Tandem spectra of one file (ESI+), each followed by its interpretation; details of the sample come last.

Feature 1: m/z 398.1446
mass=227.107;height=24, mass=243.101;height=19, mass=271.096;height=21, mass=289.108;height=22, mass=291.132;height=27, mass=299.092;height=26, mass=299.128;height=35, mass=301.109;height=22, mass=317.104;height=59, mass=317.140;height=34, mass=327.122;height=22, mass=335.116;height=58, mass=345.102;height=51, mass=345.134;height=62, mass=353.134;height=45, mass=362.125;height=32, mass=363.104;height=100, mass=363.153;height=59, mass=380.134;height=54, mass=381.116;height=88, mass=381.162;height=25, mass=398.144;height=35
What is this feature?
Ion formula C18H24NO9+; adduct and structure open. Observed at 3.2 min.

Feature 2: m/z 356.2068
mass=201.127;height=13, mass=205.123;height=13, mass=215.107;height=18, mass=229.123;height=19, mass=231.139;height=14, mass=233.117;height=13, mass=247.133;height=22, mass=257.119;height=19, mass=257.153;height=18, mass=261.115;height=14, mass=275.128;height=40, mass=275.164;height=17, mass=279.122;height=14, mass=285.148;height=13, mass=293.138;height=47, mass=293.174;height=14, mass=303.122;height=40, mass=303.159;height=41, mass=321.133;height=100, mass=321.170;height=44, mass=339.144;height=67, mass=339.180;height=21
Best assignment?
Likely formula C18H26O6 ([M+NH4]+, ion C18H30NO6+). Estimated probability 0.83. Observed at 5.7 min.
Fragment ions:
205.123 C13H17O2+
229.123 C15H17O2+
231.139 C15H19O2+
247.133 C15H19O3+
257.153 C17H21O2+
275.128 C16H19O4+
275.164 C17H23O3+
279.122 C15H19O5+
285.148 C18H21O3+
293.138 C16H21O5+
303.159 C18H23O4+
321.170 C18H25O5+
339.180 C18H27O6+

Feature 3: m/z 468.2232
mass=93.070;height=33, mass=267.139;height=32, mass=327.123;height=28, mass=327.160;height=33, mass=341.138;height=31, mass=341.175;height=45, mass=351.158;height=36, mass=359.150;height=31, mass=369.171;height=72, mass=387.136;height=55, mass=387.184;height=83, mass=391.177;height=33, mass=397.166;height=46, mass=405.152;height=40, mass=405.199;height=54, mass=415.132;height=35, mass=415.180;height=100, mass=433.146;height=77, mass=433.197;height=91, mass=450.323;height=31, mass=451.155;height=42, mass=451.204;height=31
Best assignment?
Tentative composition C23H34NO9+. This spectrum alone may not be enough to confirm it. Observed at 5.7 min.

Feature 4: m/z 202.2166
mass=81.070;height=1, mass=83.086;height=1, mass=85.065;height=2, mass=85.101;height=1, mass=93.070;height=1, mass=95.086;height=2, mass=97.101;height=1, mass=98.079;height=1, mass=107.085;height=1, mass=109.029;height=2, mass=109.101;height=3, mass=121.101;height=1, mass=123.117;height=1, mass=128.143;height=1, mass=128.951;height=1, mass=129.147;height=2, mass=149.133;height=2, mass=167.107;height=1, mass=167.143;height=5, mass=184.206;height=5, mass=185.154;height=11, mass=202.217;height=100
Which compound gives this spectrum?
Likely formula C12H27NO ([M+H]+, ion C12H28NO+). Observed at 7.9 min.

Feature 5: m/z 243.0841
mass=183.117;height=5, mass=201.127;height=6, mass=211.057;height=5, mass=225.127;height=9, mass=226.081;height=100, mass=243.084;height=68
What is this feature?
Likely formula C15H14OS ([M+H]+, ion C15H15OS+). Estimated probability 0.88. Observed at 9.0 min.
Ranked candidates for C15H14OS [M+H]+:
9,9-dimethylthioxanthene 10-oxide, CC1(C)c2ccccc2S(=O)c2ccccc21 0.10
2,7-dimethyl-9H-thioxanthene 10-oxide, Cc1ccc2c(c1)Cc1cc(C)ccc1S2=O 0.07
2-ethyl-8-methyldibenzothiophene 5-oxide, CCc1ccc2c(c1)-c1cc(C)ccc1S2=O 0.04
1,2-dimethyl-9H-thioxanthene 10-oxide, Cc1ccc2c(c1C)Cc1ccccc1S2=O 0.04
something else 0.75
Fragment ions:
183.117 C14H15+
211.057 C14H11S+
226.081 C15H14S+•
243.084 precursor

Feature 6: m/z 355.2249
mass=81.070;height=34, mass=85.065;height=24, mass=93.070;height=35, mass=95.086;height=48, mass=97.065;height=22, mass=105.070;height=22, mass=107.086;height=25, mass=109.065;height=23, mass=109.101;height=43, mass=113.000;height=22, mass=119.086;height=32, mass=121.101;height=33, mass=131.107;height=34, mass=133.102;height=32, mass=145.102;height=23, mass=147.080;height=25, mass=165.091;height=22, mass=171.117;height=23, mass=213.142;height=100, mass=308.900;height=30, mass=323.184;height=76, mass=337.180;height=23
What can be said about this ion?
Tentative composition C16H36O6P+. This spectrum alone may not be enough to confirm it. Estimated probability 0.70. Observed at 9.7 min.
Ranked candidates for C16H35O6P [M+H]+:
CCCCOCCOP(=O)(OCCCC)OCCOCCCC (in silico) 0.10
something else 0.90
Fragment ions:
81.070 C6H9+
85.065 C5H9O+
93.070 C7H9+
95.086 C7H11+
97.065 C6H9O+
105.070 C8H9+
107.086 C8H11+
109.065 C7H9O+
109.101 C8H13+
113.000 CH6O4P+
119.086 C9H11+
121.101 C9H13+
131.107 C7H15O2+
133.102 C10H13+
145.102 C11H13+
147.080 C10H11O+
165.091 C10H13O2+
171.117 C13H15+

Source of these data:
Source given for the study: environmental samples
Acquired on: Q Exactive
Material: reef water dissolved organic matter
Setting: coral reef
Project: Moorea2021 Diel PearlJam Recharge
Keywords: Coral reefs, DOM
